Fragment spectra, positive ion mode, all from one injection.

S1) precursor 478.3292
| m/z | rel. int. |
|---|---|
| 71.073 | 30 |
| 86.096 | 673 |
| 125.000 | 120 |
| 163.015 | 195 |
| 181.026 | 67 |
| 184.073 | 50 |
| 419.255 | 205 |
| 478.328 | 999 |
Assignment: Likely the lipid LPC 16:0 (C24H50NO7P, [M+H-H2O]+). Confidence 0.82. RT = 955 s.
Fragment ions: 86.096 C5H12N+; 125.000 C2H6O4P+; 163.015 C5H8O4P+; 181.026 C5H10O5P+; 184.073 C5H15NO4P+; 419.255 C21H40O6P+ (C3H9N lost); 478.328 C24H49NO6P+ (precursor)

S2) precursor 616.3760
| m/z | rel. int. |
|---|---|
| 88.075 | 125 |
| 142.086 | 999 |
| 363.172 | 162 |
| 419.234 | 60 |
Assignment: Tentative formulas, best first: C35H55NO6P+ (95% of fragment height). Top candidate: [M+H]+ of C35H54NO6P. Assuming C35H55NO6P+: main product ions: 419.234 C24H36O4P+, 363.172 C20H28O4P+, 142.086 C7H12NO2+, 88.075 C4H10NO+. RT = 953 s

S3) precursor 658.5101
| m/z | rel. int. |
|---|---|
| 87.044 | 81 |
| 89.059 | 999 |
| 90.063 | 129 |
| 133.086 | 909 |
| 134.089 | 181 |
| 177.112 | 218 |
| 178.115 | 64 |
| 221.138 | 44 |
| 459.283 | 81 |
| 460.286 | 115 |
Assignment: Ion C33H72NO11+, likely [M+NH4]+ of C33H68O11; structure open. Likely class: Organooxygen compounds. Confidence 0.76. RT = 950 s.
Fragment ions: 87.044 C4H7O2+; 89.059 C4H9O2+; 133.086 C6H13O3+; 177.112 C8H17O4+; 221.138 C10H21O5+
Chance of each structure for C33H68O11 [M+NH4]+: C13-Alcohol-10-ethoxylate, CCCCCCCCCCCCCOCCOCCOCCOCCOCCOCCOCCOCCOCCOCCO: 0.23; CCCCCCCCCCCC(C)OCCOCCOCCOCCOCCOCCOCCOCCOCCOCCO: 0.20; CC(C)CCCCCCCCCCOCCOCCOCCOCCOCCOCCOCCOCCOCCOCCO: 0.05; not listed: 0.52

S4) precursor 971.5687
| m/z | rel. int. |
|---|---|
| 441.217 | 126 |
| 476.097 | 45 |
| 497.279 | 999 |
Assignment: Ion C56H86NaO8P2+, likely [2M+Na]+ of C28H43O4P; structure open. Another ion of the same compound would help confirm this. Confidence 0.71. RT = 953 s

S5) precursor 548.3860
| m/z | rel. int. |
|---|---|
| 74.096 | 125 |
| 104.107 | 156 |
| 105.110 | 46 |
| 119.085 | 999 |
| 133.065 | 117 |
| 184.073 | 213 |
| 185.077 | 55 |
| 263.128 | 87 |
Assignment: Small ions: 119.085 C9H11+, 104.107 C5H14NO+, 74.096 C4H12N+. Possible markers: 104.107 (choline). RT = 954 s

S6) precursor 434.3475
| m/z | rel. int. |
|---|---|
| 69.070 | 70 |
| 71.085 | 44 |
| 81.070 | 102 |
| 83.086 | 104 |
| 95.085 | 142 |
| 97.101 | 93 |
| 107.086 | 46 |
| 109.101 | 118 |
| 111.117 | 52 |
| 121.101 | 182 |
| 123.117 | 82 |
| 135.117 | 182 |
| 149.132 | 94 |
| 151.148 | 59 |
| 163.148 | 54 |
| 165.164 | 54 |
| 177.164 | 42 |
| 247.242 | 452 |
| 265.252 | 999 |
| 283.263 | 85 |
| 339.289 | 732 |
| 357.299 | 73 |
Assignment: Ion C23H48NO6+, likely [M+NH4]+ of C23H44O6; structure open. Confidence 0.97. RT = 954 s.
Fragment ions: 69.070 C5H9+; 71.085 C5H11+; 81.070 C6H9+; 83.086 C6H11+; 95.085 C7H11+; 97.101 C7H13+; 107.086 C8H11+; 109.101 C8H13+; 111.117 C8H15+; 121.101 C9H13+; 123.117 C9H15+; 135.117 C10H15+; 149.132 C11H17+; 151.148 C11H19+; 163.148 C12H19+; 165.164 C12H21+; 177.164 C13H21+; 283.263 C18H35O2+; 339.289 C21H39O3+ (C2H9NO3 lost); 357.299 C21H41O4+ (C2H7NO2 lost)

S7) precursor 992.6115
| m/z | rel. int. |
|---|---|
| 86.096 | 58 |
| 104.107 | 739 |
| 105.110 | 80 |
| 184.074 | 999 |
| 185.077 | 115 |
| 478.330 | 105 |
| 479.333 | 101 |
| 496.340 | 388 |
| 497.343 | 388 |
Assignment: Small ions: 104.107 C5H14NO+, 86.096 C5H12N+. Possible markers: 104.107 (choline). RT = 954 s

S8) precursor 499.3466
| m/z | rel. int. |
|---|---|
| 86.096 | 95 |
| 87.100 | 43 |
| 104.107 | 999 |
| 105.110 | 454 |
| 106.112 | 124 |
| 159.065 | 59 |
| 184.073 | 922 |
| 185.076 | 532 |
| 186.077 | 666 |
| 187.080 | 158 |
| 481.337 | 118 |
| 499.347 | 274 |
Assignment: Small ions: 159.065 C7H11O4+, 104.107 C5H14NO+, 86.096 C5H12N+. Possible markers: 104.107 (choline). RT = 955 s

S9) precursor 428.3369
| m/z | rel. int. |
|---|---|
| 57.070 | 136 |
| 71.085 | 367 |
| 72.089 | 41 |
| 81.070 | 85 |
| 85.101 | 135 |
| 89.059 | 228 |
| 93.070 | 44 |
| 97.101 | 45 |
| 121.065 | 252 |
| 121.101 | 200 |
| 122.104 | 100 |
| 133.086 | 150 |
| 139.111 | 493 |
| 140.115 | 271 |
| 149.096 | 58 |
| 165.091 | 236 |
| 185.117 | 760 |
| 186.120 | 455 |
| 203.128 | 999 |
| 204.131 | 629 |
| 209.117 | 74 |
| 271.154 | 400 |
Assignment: Best ion formula, uncertain: C24H46NO5+. Confidence 0.69. RT = 948 s.
Fragment ions: 57.070 C4H9+; 71.085 C5H11+; 81.070 C6H9+; 85.101 C6H13+; 93.070 C7H9+; 97.101 C7H13+; 121.065 C8H9O+; 121.101 C9H13+; 139.111 C9H15O+; 149.096 C10H13O+; 165.091 C10H13O2+; 185.117 C10H17O3+; 203.128 C10H19O4+; 209.117 C12H17O3+; 271.154 C14H23O5+

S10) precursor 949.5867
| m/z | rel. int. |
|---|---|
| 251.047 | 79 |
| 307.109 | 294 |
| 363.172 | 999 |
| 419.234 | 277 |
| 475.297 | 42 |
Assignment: Best ion formula, uncertain: C56H87O8P2+. Confidence 0.68. RT = 953 s.
Fragment ions: 251.047 C12H12O4P+; 307.109 C16H20O4P+
Chance of each structure for C28H43O4P [2M+H]+: bis(2,4-ditert-butylphenyl) hydrogen phosphate, CC(C)(C)c1ccc(OP(=O)(O)Oc2ccc(C(C)(C)C)cc2C(C)(C)C)c(C(C)(C)C)c1: 0.30; not listed: 0.70

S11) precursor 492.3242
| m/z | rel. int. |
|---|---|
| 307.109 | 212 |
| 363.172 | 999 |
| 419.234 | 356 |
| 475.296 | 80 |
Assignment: Ion C28H47NO4P+, likely [M+NH4]+ of C28H43O4P; structure open. Confidence 0.76. RT = 952 s.
Fragment ions: 307.109 C16H20O4P+; 363.172 C20H28O4P+; 419.234 C24H36O4P+ (C4H11N lost); 475.296 C28H44O4P+ (NH3 lost)
Chance of each structure for C28H43O4P [M+NH4]+: bis(2,4-ditert-butylphenyl) hydrogen phosphate, CC(C)(C)c1ccc(OP(=O)(O)Oc2ccc(C(C)(C)C)cc2C(C)(C)C)c(C(C)(C)C)c1: 0.46; bis(2,6-ditert-butylphenyl) hydrogen phosphate, CC(C)(C)c1cccc(C(C)(C)C)c1OP(=O)(O)Oc1c(C(C)(C)C)cccc1C(C)(C)C: 0.04; not listed: 0.50

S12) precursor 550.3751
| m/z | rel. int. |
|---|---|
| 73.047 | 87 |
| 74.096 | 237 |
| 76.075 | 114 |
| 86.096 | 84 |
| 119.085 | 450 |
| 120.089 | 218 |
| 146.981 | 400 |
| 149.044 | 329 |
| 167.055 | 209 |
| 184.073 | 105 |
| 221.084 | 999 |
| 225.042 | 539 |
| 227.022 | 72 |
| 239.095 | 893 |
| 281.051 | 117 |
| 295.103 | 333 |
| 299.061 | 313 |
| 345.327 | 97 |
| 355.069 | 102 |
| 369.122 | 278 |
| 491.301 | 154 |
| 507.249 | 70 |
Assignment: Neutral losses: C3H9N to 491.301. Small ions: 119.085 C9H11+, 86.096 C5H12N+, 76.075 C3H10NO+, 74.096 C4H12N+. RT = 952 s

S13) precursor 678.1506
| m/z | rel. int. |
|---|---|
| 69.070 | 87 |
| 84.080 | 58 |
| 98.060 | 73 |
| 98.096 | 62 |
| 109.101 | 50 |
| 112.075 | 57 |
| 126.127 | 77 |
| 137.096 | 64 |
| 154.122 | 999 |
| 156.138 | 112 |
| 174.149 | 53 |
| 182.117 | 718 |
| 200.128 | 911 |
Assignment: Tentative formulas, best first: C26H32NO20+ (100% of fragment height). Assuming C26H32NO20+: assigned ions: 200.128 C10H18NO3+, 182.117 C10H16NO2+, 174.149 C9H20NO2+, 156.138 C9H18NO+, 154.122 C9H16NO+, 137.096 C9H13O+, 126.127 C8H16N+, 112.075 C6H10NO+, 109.101 C8H13+, 98.096 C6H12N+, 98.060 C5H8NO+, 84.080 C5H10N+, 69.070 C5H9+. RT = 950 s

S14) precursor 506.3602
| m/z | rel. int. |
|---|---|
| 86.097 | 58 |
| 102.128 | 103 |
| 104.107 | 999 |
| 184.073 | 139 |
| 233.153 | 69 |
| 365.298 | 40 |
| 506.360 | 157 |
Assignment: Likely the lipid LPC O-18:2 (C26H52NO6P, [M+H]+). Confidence 0.75. RT = 949 s.
Fragment ions: 86.097 C5H12N+; 102.128 C6H16N+; 104.107 C5H14NO+; 184.073 C5H15NO4P+; 233.153 C15H21O2+; 506.360 C26H53NO6P+ (precursor)

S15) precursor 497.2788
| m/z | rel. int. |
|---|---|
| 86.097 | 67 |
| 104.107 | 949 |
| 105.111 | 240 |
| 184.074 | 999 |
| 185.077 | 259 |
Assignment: Small ions: 104.107 C5H14NO+, 86.097 C5H12N+. Possible markers: 104.107 (choline). RT = 953 s

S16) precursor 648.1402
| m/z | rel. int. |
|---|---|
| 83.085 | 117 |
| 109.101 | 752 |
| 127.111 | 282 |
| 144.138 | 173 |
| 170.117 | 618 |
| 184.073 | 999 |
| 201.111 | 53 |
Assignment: Tentative formulas, best first: C25H30NO19+ (89% of fragment height). Assuming C25H30NO19+: fragments: 201.111 C10H17O4+, 170.117 C9H16NO2+, 127.111 C8H15O+, 109.101 C8H13+, 83.085 C6H11+. RT = 948 s

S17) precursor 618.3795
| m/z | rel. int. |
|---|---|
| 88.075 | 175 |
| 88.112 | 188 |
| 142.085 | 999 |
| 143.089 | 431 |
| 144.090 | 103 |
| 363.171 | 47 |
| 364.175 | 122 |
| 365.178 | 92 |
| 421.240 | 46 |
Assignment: Small ions: 142.085 C7H12NO2+, 88.112 C5H14N+, 88.075 C4H10NO+. RT = 952 s

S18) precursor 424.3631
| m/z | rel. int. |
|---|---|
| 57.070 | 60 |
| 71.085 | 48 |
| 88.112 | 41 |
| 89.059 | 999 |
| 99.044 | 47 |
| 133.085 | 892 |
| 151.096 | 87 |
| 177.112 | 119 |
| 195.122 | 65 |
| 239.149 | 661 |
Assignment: Likely Laureth-5, CCCCCCCCCCCCOCCOCCOCCOCCOCCO or a close isomer (C22H46O6, [M+NH4]+). Likely class: Organooxygen compounds. Confidence 0.77. RT = 953 s.
Fragment ions: 57.070 C4H9+; 71.085 C5H11+; 99.044 C5H7O2+; 151.096 C6H15O4+; 195.122 C8H19O5+; 239.149 C10H23O6+
Chance of each structure for C22H46O6 [M+NH4]+: Laureth-5, CCCCCCCCCCCCOCCOCCOCCOCCOCCO: 0.49; CCCCCCCCCCC(C)OCCOCCOCCOCCOCCO: 0.17; CCCCCCCCCC(CC)OCCOCCOCCOCCOCCO: 0.09; CCCCCCCC(CCCC)OCCOCCOCCOCCOCCO: 0.04; not listed: 0.21

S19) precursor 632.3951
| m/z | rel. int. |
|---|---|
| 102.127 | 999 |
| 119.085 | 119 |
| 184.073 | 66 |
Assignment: Small ions: 119.085 C9H11+, 102.127 C6H16N+. RT = 952 s

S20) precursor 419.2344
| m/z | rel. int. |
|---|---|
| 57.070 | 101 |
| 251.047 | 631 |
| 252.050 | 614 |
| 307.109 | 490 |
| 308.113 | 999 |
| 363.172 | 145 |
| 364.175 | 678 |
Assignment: Best ion formula, uncertain: C24H36O4P+. Possibly formed in the source. Much of the strong signal is not assigned to this ion. RT = 953 s

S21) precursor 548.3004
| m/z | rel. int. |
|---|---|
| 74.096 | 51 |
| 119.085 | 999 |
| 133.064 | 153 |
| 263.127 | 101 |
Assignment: Tentative formulas, best first: C33H42NO6+ (89% of fragment height). Assuming C33H42NO6+: peaks explained: 263.127 C15H19O4+, 133.064 C9H9O+, 119.085 C9H11+, 74.096 C4H12N+. RT = 950 s

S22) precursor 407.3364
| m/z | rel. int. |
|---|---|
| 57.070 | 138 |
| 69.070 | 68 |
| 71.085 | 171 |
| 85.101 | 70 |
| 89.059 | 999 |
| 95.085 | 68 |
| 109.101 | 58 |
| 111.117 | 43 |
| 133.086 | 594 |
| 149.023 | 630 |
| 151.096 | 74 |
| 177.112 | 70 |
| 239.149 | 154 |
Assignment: Tentatively Laureth-5, CCCCCCCCCCCCOCCOCCOCCOCCOCCO or a related isomer (C22H46O6, [M+H]+). Likely class: Organooxygen compounds. Confidence 0.69. RT = 950 s.
Fragment ions: 57.070 C4H9+; 69.070 C5H9+; 71.085 C5H11+; 85.101 C6H13+; 95.085 C7H11+; 109.101 C8H13+; 111.117 C8H15+; 151.096 C6H15O4+; 239.149 C10H23O6+
Chance of each structure for C22H46O6 [M+H]+: Laureth-5, CCCCCCCCCCCCOCCOCCOCCOCCOCCO: 0.69; CCCCCCCCC(C)CCOCCOCCOCCOCCOCCO: 0.04; CCCCCCC(C)CCCCOCCOCCOCCOCCOCCO: 0.03; not listed: 0.24

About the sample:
Organism or sample type: Homo sapiens
Acquired on: Orbitrap Eclipse
Material: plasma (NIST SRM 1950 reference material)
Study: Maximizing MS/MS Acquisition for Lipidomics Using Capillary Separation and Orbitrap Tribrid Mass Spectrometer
